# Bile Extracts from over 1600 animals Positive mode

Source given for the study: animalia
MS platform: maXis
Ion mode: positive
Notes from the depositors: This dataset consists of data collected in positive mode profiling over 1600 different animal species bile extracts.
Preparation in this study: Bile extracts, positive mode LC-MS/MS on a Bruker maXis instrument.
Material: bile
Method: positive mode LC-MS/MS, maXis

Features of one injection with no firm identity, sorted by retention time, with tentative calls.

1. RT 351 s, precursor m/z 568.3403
104.1061  150 [C5H14NO+] | 125.0015  106 | 135.1112  28 | 145.0999  21 | 146.1012  21 | 146.9804  125 | 149.1321  23 | 163.1524  26 | 175.1480  20 | 184.0712  1000 | 185.0760  82 | 243.1359  36 | 362.2887  23 | 385.2593  21 | 416.8783  21 | 437.1900  23 | 463.2255  22 | 507.1432  44 | 507.2496  248 | 508.2530  107 | 509.2427  36 | 550.3514  23
Assignment: Probably LPC 22:6, C30H50NO7P, as [M+H]+. Confidence 0.82.

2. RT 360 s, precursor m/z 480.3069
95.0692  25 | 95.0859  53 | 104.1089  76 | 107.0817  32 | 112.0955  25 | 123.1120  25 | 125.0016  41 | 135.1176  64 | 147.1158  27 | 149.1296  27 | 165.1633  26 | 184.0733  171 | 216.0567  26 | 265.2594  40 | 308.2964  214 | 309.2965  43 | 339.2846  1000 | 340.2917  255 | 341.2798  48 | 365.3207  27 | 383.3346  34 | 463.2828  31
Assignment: The ion is C23H47NO7P+. A better scan would help confirm this.

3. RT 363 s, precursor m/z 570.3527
104.1045  188 | 105.0932  23 | 105.1079  23 | 124.9988  31 | 146.9815  27 | 184.0151  22 | 184.0715  1000 [C5H15NO4P+] | 185.0769  91 | 258.1193  34 | 339.2408  21 | 509.2636  133 | 510.2729  50 | 552.3334  36 | 570.3487  61 [precursor]
Assignment: Probably LPC 22:5, C30H52NO7P, as [M+H]+. Confidence 0.85.

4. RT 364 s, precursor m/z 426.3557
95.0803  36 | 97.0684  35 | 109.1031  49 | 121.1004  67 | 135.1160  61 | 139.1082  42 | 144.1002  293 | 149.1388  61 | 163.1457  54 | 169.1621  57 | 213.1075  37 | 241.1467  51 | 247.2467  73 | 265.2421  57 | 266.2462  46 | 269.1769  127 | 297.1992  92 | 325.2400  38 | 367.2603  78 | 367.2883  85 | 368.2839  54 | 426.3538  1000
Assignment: Best ion formula, uncertain: C25H48NO4+.

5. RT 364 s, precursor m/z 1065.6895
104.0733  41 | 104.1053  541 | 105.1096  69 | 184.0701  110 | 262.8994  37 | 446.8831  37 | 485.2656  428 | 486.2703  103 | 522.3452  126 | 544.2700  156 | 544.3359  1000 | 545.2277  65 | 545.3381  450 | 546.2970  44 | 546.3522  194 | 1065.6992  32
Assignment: The ion is C52H104N2NaO14P2+. Some main peaks are unassigned, so the spectrum may be mixed.

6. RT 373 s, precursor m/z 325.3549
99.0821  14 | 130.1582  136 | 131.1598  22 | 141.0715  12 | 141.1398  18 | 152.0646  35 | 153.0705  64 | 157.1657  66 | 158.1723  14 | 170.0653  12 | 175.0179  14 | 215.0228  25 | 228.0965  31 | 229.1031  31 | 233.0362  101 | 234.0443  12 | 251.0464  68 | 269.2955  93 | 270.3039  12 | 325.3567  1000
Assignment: Small ions: 130.1582 C8H20N+. No confident formula. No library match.

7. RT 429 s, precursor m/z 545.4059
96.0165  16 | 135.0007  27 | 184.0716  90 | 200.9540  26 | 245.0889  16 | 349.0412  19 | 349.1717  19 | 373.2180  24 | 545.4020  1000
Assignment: A weak lead: SM 24:1;O2, C29H59N2O6P, [M+H-H2O]+.

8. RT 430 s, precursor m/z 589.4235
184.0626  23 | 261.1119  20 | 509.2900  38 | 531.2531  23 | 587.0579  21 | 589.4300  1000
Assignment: The ion is C30H62NaO9+. Another ion of the same compound would help confirm this.

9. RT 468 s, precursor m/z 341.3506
130.1583  220 [C8H20N+] | 131.1616  37 | 158.1893  82 [C10H24N+] | 173.1576  15 | 186.2204  645 [C12H28N+] | 187.2225  55 | 229.2274  27 [C13H29N2O+] | 341.3495  1000 [precursor]
Assignment: [M+H]+ of C21H44N2O; probably 1-dodecyl-3-octylurea, CCCCCCCCCCCCNC(=O)NCCCCCCCC or a near isomer. Class: Organic carbonic acids and derivatives. Confidence 0.74.
Possible structures for C21H44N2O [M+H]+ (probability): 74% 1-dodecyl-3-octylurea, CCCCCCCCCCCCNC(=O)NCCCCCCCC; 3% 1-dodecyl-3-(2,2,3,3-tetramethylbutyl)urea, CCCCCCCCCCCCNC(=O)NCC(C)(C)C(C)(C)C; 23% none of these

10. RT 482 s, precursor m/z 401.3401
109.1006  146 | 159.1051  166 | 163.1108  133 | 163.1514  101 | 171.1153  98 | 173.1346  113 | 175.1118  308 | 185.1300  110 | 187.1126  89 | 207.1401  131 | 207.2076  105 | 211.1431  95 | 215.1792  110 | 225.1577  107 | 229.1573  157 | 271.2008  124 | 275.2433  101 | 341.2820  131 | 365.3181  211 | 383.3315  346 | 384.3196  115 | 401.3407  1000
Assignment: The ion is C27H45O2+.

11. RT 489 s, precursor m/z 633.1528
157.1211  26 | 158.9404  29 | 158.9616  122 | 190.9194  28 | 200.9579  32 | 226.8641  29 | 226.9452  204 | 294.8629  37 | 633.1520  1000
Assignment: Reads as siloxane background ion. A better scan would help confirm this. Confidence 0.93.

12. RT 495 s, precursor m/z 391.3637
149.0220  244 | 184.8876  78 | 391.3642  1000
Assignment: The ion is C23H48N2NaO+. Another ion of the same compound would help confirm this.

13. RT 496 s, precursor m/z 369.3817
130.1568  77 | 131.1637  8 | 158.1898  283 [C10H24N+] | 159.1930  35 | 186.2211  374 [C12H28N+] | 187.2217  46 | 201.1910  11 | 214.1853  8 | 214.2528  142 [C14H32N+] | 215.2535  21 | 229.2229  25 | 257.2456  13 | 369.3806  1000 [precursor]
Assignment: Likely formula C23H48N2O ([M+H]+, ion C23H49N2O+). Class: Organic carbonic acids and derivatives. Confidence 0.83.
Possible structures for C23H48N2O [M+H]+ (probability): 44% 1-decyl-3-dodecylurea, CCCCCCCCCCCCNC(=O)NCCCCCCCCCC; 24% 1-octyl-3-tetradecylurea, CCCCCCCCCCCCCCNC(=O)NCCCCCCCC; 32% none of these

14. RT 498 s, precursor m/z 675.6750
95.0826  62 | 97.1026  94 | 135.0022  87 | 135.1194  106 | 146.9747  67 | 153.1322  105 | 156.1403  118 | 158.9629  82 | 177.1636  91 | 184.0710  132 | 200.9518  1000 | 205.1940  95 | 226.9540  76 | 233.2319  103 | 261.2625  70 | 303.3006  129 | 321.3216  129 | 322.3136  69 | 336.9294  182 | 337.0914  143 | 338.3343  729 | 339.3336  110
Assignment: Best ion formula, uncertain: C44H87N2O2+. A better scan would help confirm this. Some main peaks are unassigned, so the spectrum may be mixed.

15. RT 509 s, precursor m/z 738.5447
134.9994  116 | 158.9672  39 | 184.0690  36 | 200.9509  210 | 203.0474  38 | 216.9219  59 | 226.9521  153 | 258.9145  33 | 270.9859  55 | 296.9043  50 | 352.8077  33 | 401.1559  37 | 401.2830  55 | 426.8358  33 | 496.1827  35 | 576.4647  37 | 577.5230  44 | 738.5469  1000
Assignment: Best ion formula, uncertain: C42H77NO7P+. A better scan would help confirm this.

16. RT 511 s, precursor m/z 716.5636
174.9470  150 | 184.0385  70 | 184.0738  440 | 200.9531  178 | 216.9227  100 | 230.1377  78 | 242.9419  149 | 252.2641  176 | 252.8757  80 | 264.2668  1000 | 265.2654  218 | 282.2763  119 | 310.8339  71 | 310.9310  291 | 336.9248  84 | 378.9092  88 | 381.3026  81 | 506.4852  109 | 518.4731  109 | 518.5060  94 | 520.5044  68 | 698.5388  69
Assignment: No confident formula. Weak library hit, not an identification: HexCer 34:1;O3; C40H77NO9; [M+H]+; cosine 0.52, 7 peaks.

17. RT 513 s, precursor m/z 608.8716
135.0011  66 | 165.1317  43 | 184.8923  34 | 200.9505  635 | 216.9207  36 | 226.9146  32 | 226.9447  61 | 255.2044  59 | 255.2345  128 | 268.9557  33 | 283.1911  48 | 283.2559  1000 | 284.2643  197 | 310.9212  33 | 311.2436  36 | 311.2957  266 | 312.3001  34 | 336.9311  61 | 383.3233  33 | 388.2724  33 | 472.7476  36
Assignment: Reads as inorganic or metal-containing ion. A better scan would help confirm this. Confidence 0.78.

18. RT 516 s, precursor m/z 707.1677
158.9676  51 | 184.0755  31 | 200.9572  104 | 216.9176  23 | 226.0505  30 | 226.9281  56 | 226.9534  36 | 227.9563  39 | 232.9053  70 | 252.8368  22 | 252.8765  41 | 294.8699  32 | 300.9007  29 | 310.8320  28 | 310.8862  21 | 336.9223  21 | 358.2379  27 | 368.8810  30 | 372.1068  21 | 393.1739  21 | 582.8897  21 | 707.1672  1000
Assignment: Reads as siloxane background ion. A better scan would help confirm this. Confidence 0.93.

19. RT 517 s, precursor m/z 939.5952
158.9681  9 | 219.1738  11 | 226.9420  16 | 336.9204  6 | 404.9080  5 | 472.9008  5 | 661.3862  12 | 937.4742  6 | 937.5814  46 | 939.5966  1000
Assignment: Best ion formula, uncertain: C49H89NaO13P+. A better scan would help confirm this.

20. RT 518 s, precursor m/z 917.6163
200.9501  188 | 226.9493  254 | 259.1693  207 [C17H23O2+] | 415.1742  1000 [C23H27O7+] | 416.1805  203 | 471.1327  94 | 471.2341  931 | 472.2274  240 | 527.2949  943 [C31H43O7+] | 528.3061  313 | 529.3017  89 | 563.2278  219 [C32H35O9+] | 564.2305  148 | 581.2357  251 [C32H37O10+] | 583.2503  127 [C32H39O10+] | 583.3707  113 | 619.2933  236 [C36H43O9+] | 620.2867  98 | 637.2928  93 | 675.3530  238 [C40H51O9+] | 676.3541  97 | 731.4128  107 [C44H59O9+]
Assignment: Best ion formula, uncertain: C56H85O10+. Confidence 0.58.
Possible structures for C56H84O10 [M+H]+ (probability): 41% CC(C)(C)c1cc(CCC(=O)OCC(CO)(COC(=O)CCc2cc(C(C)(C)C)c(O)c(C(C)(C)C)c2)COC(=O)CCc2cc(C(C)(C)C)c(O)c(C(C)(C)C)c2)cc(C(C)(C)C)c1O; 59% none of these

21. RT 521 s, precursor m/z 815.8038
184.0713  130 | 226.9508  22 | 419.3932  1000 [C25H52N2NaO+] | 420.3974  271 | 421.4023  45
Assignment: Best ion formula, uncertain: C50H104N4NaO2+. Another ion of the same compound would help confirm this. Confidence 0.77.

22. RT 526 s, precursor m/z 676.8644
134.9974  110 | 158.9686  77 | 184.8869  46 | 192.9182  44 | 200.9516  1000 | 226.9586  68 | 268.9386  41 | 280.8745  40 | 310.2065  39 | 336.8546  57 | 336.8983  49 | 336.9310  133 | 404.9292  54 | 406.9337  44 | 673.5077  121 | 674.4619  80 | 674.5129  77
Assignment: Reads as inorganic or metal-containing ion. A better scan would help confirm this. Confidence 0.78.
